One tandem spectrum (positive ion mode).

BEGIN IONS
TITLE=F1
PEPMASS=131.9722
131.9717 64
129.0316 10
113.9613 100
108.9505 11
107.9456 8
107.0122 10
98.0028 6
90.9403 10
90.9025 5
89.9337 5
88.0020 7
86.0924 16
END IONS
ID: Reads as inorganic or metal-containing ion. A better scan would help confirm this. (p = 0.77). RT 14.9 min.

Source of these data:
Acquired on: maXis 4G
Run type: blank
Title: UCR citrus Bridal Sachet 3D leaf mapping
Tags: citrus, orange, HLB, greening, leaf
